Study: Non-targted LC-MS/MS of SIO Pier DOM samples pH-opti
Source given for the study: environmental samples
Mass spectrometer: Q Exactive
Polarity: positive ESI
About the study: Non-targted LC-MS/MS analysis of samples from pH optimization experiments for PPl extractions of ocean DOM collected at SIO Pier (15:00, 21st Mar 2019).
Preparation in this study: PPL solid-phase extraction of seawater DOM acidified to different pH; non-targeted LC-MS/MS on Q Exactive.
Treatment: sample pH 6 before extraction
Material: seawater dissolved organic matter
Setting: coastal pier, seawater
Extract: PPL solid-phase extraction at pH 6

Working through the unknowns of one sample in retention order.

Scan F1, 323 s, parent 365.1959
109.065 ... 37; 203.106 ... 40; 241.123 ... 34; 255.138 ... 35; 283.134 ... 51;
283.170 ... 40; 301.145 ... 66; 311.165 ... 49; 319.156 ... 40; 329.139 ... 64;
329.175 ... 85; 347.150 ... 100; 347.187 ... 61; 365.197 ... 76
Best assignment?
C20H29O6+; most likely C20H28O6 as [M+H]+. No structure assigned. Estimated probability 0.85.
Fragment ions: 365.197 = C20H29O6+ (precursor); 329.175 = C20H25O4+; 255.138 = C17H19O2+; 203.106 = C13H15O2+; 109.065 = C7H9O+

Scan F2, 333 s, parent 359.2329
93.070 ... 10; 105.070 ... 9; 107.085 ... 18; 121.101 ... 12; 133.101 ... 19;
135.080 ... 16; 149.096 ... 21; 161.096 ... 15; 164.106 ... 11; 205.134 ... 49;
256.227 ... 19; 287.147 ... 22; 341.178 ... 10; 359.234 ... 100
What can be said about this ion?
C21H31N2O3+; most likely C21H30N2O3 as [M+H]+. No structure assigned. Estimated probability 0.77.
Fragment ions: 359.234 = C21H31N2O3+ (precursor); 205.134 = C12H17N2O+; 164.106 = C10H14NO+; 161.096 = C11H13O+; 149.096 = C10H13O+; 135.080 = C9H11O+; 133.101 = C10H13+; 121.101 = C9H13+; 107.085 = C8H11+; 105.070 = C8H9+; 93.070 = C7H9+

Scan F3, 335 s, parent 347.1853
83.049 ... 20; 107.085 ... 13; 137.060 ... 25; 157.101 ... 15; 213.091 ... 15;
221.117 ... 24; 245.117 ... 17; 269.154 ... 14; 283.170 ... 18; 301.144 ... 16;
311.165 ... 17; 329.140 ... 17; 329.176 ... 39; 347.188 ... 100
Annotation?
Neutral losses: 2 H2O to 311.165, C2H6O to 301.144, CH2O2 + H2O to 283.170. Fragments with one fitting formula: 157.101 C12H13+, 137.060 C8H9O2+, 107.085 C8H11+, 83.049 C5H7O+.

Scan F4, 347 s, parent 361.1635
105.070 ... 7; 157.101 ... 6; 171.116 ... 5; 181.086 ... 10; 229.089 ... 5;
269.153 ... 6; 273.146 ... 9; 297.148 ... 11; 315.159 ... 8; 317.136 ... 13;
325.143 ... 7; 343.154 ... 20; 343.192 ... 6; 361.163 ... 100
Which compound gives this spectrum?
Best ion formula, uncertain: C18H26NaO6+. Estimated probability 0.76.
Fragment ions: 361.163 = C18H26NaO6+ (precursor); 317.136 = C16H22NaO5+; 273.146 = C15H22NaO3+; 269.153 = C18H21O2+; 181.086 = C10H13O3+; 171.116 = C13H15+; 157.101 = C12H13+; 105.070 = C8H9+

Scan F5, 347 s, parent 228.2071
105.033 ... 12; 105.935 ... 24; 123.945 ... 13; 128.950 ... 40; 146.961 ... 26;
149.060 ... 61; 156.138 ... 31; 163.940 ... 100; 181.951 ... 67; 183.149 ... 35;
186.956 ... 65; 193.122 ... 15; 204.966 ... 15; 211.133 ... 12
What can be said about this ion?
Best ion formula, uncertain: C12H26N3O+. This spectrum alone may not be enough to confirm it. Some main peaks are unassigned, so the spectrum may be mixed.

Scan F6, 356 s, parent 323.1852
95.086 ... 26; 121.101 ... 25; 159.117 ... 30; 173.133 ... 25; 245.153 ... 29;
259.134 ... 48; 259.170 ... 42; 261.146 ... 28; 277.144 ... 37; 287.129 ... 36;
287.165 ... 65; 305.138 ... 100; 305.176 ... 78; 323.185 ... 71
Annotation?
Composition C18H27O5+; not identified further. Estimated probability 0.99.
Fragment ions: 323.185 = C18H27O5+ (precursor); 259.170 = C17H23O2+; 245.153 = C16H21O2+; 173.133 = C13H17+; 159.117 = C12H15+; 121.101 = C9H13+; 95.086 = C7H11+

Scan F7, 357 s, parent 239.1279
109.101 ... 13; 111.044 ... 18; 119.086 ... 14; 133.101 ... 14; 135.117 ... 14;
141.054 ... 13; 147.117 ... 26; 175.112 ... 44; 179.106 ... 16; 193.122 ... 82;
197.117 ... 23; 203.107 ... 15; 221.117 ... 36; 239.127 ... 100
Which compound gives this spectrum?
C13H19O4+; most likely C13H18O4 as [M+H]+. No structure assigned. Estimated probability 0.85.
Fragment ions: 239.127 = C13H19O4+ (precursor); 221.117 = C13H17O3+; 203.107 = C13H15O2+; 197.117 = C11H17O3+; 193.122 = C12H17O2+; 179.106 = C11H15O2+; 175.112 = C12H15O+; 147.117 = C11H15+; 141.054 = C7H9O3+; 135.117 = C10H15+; 133.101 = C10H13+; 119.086 = C9H11+; 111.044 = C6H7O2+; 109.101 = C8H13+

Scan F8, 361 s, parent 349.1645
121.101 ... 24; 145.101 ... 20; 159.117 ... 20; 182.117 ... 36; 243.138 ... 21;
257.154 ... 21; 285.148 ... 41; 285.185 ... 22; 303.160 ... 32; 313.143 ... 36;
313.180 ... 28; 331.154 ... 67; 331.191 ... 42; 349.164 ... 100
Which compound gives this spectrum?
C19H25O6+; most likely C19H24O6 as [M+H]+. No structure assigned. Estimated probability 0.88.
Fragment ions: 349.164 = C19H25O6+ (precursor); 331.154 = C19H23O5+; 313.143 = C19H21O4+; 285.148 = C18H21O3+; 257.154 = C17H21O2+; 243.138 = C16H19O2+; 159.117 = C12H15+; 145.101 = C11H13+; 121.101 = C9H13+

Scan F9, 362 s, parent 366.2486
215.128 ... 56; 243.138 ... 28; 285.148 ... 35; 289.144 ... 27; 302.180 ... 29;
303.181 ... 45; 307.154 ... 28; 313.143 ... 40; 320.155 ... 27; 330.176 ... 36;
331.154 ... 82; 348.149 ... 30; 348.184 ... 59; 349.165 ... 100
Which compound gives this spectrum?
No annotation.

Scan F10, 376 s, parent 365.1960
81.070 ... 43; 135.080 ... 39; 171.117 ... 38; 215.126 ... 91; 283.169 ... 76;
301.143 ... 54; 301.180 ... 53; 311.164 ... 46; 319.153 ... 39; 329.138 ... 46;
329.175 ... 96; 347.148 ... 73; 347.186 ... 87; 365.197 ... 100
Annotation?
C20H29O6+; most likely C20H28O6 as [M+H]+. No structure assigned. Estimated probability 0.82.
Fragment ions: 365.197 = C20H29O6+ (precursor); 329.175 = C20H25O4+; 319.153 = C18H23O5+; 311.164 = C20H23O3+; 301.180 = C19H25O3+; 301.143 = C18H21O4+; 283.169 = C19H23O2+; 171.117 = C13H15+; 135.080 = C9H11O+; 81.070 = C6H9+

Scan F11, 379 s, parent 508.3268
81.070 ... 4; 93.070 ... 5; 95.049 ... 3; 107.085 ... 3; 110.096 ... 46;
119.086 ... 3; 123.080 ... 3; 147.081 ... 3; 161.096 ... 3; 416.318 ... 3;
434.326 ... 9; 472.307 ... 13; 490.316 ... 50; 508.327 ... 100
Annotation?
C28H46NO7+; most likely C28H45NO7 as [M+H]+. No structure assigned. Estimated probability 0.87.
Fragment ions: 508.327 = C28H46NO7+ (precursor); 490.316 = C28H44NO6+; 434.326 = C26H44NO4+; 161.096 = C11H13O+; 147.081 = C10H11O+; 123.080 = C8H11O+; 119.086 = C9H11+; 110.096 = C7H12N+; 107.085 = C8H11+; 95.049 = C6H7O+; 93.070 = C7H9+; 81.070 = C6H9+

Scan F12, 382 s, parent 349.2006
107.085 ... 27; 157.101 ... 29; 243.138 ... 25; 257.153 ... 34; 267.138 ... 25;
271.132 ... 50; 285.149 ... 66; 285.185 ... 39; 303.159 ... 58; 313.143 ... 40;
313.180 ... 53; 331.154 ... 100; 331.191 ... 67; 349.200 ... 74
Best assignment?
C20H29O5+; most likely C20H28O5 as [M+H]+. No structure assigned. Estimated probability 0.87.
Fragment ions: 349.200 = C20H29O5+ (precursor); 331.191 = C20H27O4+; 313.180 = C20H25O3+; 303.159 = C18H23O4+; 285.185 = C19H25O2+; 285.149 = C18H21O3+; 271.132 = C17H19O3+; 267.138 = C18H19O2+; 257.153 = C17H21O2+; 243.138 = C16H19O2+; 157.101 = C12H13+; 107.085 = C8H11+

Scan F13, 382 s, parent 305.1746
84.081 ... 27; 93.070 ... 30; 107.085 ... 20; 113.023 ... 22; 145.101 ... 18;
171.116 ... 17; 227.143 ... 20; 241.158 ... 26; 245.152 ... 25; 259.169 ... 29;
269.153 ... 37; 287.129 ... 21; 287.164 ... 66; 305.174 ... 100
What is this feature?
Neutral losses: H2O to 287.164, 2 H2O to 269.153, CH2O2 to 259.169, CH2O2 + H2O to 241.158. Fragments with one fitting formula: 171.116 C13H15+, 145.101 C11H13+, 113.023 C5H5O3+, 107.085 C8H11+, 93.070 C7H9+, 84.081 C5H10N+. Often a marker: 84.081 (lysine or pipecolate immonium); isomers are possible.

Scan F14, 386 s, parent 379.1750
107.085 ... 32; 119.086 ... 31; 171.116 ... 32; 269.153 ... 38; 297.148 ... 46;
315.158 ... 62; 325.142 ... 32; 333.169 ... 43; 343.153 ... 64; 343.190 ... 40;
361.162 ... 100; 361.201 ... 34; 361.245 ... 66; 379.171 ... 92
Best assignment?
C20H27O7+; most likely C20H26O7 as [M+H]+. No structure assigned. Estimated probability 0.93.
Fragment ions: 379.171 = C20H27O7+ (precursor); 343.153 = C20H23O5+; 333.169 = C19H25O5+; 315.158 = C19H23O4+; 297.148 = C19H21O3+; 269.153 = C18H21O2+; 171.116 = C13H15+; 119.086 = C9H11+; 107.085 = C8H11+

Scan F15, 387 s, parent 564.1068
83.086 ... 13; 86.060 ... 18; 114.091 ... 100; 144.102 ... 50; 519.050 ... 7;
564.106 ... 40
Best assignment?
Fragments with one fitting formula: 144.102 C7H14NO2+, 114.091 C6H12NO+, 86.060 C4H8NO+, 83.086 C6H11+.

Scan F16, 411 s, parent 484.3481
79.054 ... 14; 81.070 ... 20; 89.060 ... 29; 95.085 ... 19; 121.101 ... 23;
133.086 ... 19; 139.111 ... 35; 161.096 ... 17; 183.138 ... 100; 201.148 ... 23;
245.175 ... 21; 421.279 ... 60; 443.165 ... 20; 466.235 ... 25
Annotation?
C23H50NO9+; most likely C23H46O9 as [M+NH4]+. No structure assigned. This scan alone may not settle the call. Estimated probability 0.89.
Fragment ions: 421.279 = C21H41O8+; 245.175 = C13H25O4+; 201.148 = C11H21O3+; 183.138 = C11H19O2+; 161.096 = C11H13O+; 139.111 = C9H15O+; 133.086 = C6H13O3+; 121.101 = C9H13+; 95.085 = C7H11+; 89.060 = C4H9O2+; 81.070 = C6H9+; 79.054 = C6H7+

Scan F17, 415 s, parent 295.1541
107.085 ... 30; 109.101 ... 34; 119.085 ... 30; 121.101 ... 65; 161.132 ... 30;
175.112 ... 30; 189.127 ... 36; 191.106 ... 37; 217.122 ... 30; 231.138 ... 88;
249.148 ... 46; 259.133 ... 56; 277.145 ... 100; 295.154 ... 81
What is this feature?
C16H23O5+; most likely C16H22O5 as [M+H]+. No structure assigned. Estimated probability 0.93.
Fragment ions: 295.154 = C16H23O5+ (precursor); 259.133 = C16H19O3+; 249.148 = C15H21O3+; 231.138 = C15H19O2+; 217.122 = C14H17O2+; 191.106 = C12H15O2+; 189.127 = C13H17O+; 175.112 = C12H15O+; 161.132 = C12H17+; 121.101 = C9H13+; 119.085 = C9H11+; 109.101 = C8H13+; 107.085 = C8H11+

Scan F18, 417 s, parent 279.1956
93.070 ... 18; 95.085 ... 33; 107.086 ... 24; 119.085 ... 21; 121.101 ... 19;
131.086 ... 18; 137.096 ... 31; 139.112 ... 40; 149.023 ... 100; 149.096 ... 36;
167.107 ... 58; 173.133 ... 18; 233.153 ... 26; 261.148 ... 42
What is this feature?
Composition C17H27O3+; not identified further. Estimated probability 0.99.
Fragment ions: 233.153 = C15H21O2+; 173.133 = C13H17+; 167.107 = C10H15O2+; 149.096 = C10H13O+; 139.112 = C9H15O+; 137.096 = C9H13O+; 131.086 = C10H11+; 121.101 = C9H13+; 119.085 = C9H11+; 107.086 = C8H11+; 95.085 = C7H11+; 93.070 = C7H9+

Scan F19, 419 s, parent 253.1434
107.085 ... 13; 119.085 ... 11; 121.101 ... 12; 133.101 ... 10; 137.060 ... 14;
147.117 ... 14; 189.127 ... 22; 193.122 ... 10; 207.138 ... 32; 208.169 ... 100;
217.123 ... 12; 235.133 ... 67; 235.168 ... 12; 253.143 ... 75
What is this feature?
Composition C14H21O4+; not identified further. Estimated probability 1.00.
Fragment ions: 253.143 = C14H21O4+ (precursor); 235.133 = C14H19O3+; 217.123 = C14H17O2+; 207.138 = C13H19O2+; 193.122 = C12H17O2+; 189.127 = C13H17O+; 147.117 = C11H15+; 137.060 = C8H9O2+; 133.101 = C10H13+; 121.101 = C9H13+; 119.085 = C9H11+; 107.085 = C8H11+

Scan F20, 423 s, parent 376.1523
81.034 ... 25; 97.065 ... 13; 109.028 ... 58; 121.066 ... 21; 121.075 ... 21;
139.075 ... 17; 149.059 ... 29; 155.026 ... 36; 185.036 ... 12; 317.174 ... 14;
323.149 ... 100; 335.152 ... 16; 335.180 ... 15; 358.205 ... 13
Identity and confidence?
Fragments with one fitting formula: 139.075 C8H11O2+, 109.028 C6H5O2+, 97.065 C6H9O+, 81.034 C5H5O+.

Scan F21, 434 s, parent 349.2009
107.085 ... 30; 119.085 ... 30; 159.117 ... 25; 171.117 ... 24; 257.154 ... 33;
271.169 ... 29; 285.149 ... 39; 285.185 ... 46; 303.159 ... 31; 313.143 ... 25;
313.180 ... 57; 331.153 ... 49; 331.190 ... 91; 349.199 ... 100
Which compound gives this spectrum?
C20H29O5+; most likely C20H28O5 as [M+H]+. No structure assigned. Estimated probability 0.86.
Fragment ions: 349.199 = C20H29O5+ (precursor); 331.190 = C20H27O4+; 313.180 = C20H25O3+; 303.159 = C18H23O4+; 285.185 = C19H25O2+; 285.149 = C18H21O3+; 271.169 = C18H23O2+; 257.154 = C17H21O2+; 171.117 = C13H15+; 159.117 = C12H15+; 119.085 = C9H11+; 107.085 = C8H11+

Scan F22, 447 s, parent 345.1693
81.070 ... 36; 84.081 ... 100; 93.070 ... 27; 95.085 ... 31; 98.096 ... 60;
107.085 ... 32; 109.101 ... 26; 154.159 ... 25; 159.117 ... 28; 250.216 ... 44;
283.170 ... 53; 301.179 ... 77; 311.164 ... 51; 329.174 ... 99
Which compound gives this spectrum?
Neutral losses: CO2 to 301.179. Fragments with one fitting formula: 159.117 C12H15+, 154.159 C10H20N+, 109.101 C8H13+, 107.085 C8H11+, 98.096 C6H12N+, 95.085 C7H11+, 93.070 C7H9+, 84.081 C5H10N+, 81.070 C6H9+. Often a marker: 84.081 (lysine or pipecolate immonium); isomers are possible.

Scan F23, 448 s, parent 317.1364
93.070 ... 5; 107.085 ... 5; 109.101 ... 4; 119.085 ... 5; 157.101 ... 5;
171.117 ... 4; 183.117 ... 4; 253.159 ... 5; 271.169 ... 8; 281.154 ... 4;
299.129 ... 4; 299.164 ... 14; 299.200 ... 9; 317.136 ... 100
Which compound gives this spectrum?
C16H22NaO5+; most likely C16H22O5 as [M+Na]+. No structure assigned. Estimated probability 0.86.
Fragment ions: 317.136 = C16H22NaO5+ (precursor); 183.117 = C14H15+; 171.117 = C13H15+; 157.101 = C12H13+; 119.085 = C9H11+; 109.101 = C8H13+; 107.085 = C8H11+; 93.070 = C7H9+

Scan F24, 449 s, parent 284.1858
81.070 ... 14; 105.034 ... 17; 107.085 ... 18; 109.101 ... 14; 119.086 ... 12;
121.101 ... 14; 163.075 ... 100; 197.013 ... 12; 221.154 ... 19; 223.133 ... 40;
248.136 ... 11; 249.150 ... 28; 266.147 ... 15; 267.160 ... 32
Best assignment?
Best ion formula, uncertain: C15H26NO4+. Estimated probability 0.84.
Fragment ions: 267.160 = C15H23O4+; 223.133 = C13H19O3+; 221.154 = C14H21O2+; 121.101 = C9H13+; 119.086 = C9H11+; 109.101 = C8H13+; 107.085 = C8H11+; 105.034 = C7H5O+; 81.070 = C6H9+

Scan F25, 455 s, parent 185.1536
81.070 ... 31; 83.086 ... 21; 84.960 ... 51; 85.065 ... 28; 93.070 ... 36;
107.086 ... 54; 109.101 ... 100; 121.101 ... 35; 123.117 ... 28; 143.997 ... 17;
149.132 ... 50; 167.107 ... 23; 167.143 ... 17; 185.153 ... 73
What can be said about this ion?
C11H21O2+; most likely C11H20O2 as [M+H]+. No structure assigned. Estimated probability 0.89.
Fragment ions: 185.153 = C11H21O2+ (precursor); 167.143 = C11H19O+; 149.132 = C11H17+; 123.117 = C9H15+; 121.101 = C9H13+; 109.101 = C8H13+; 107.086 = C8H11+; 93.070 = C7H9+; 85.065 = C5H9O+; 83.086 = C6H11+; 81.070 = C6H9+

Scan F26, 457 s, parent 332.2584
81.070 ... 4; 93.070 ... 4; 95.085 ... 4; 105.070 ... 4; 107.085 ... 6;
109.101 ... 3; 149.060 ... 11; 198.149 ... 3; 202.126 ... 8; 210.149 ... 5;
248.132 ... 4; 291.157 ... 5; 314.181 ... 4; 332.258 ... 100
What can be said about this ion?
Best ion formula, uncertain: C21H34NO2+. Estimated probability 0.65.
Fragment ions: 332.258 = C21H34NO2+ (precursor); 210.149 = C12H20NO2+; 198.149 = C11H20NO2+; 149.060 = C9H9O2+; 109.101 = C8H13+; 107.085 = C8H11+; 105.070 = C8H9+; 95.085 = C7H11+; 93.070 = C7H9+; 81.070 = C6H9+

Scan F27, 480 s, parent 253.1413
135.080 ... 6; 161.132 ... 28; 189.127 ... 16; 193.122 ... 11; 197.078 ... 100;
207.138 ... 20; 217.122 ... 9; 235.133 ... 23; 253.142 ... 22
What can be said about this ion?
Best ion formula, uncertain: C12H22NaO4+. This spectrum alone may not be enough to confirm it. Estimated probability 0.60.
Fragment ions: 253.142 = C12H22NaO4+ (precursor); 197.078 = C8H14NaO4+; 193.122 = C12H17O2+; 161.132 = C12H17+; 135.080 = C9H11O+

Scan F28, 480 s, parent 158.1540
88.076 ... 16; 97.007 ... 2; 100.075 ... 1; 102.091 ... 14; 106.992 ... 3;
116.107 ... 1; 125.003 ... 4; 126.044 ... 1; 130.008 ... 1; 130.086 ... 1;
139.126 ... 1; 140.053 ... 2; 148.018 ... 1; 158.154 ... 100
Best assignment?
Best ion formula, uncertain: C9H20NO+. This spectrum alone may not be enough to confirm it. Estimated probability 0.81.
Candidates for C9H19NO [M+H]+, with the chance of each: Nonanamide, CCCCCCCCC(N)=O, p=0.25; other, p=0.75
Fragment ions: 158.154 = C9H20NO+ (precursor); 116.107 = C6H14NO+; 102.091 = C5H12NO+; 100.075 = C5H10NO+; 88.076 = C4H10NO+

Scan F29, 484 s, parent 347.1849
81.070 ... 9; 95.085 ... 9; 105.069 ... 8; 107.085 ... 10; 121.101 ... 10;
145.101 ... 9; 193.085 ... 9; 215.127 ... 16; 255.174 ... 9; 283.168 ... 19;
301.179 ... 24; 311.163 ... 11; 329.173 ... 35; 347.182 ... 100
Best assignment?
Neutral losses: H2O to 329.173, 2 H2O to 311.163, CH2O2 to 301.179, CH2O2 + H2O to 283.168. Fragments with one fitting formula: 145.101 C11H13+, 121.101 C9H13+, 107.085 C8H11+, 105.069 C8H9+, 95.085 C7H11+, 81.070 C6H9+.
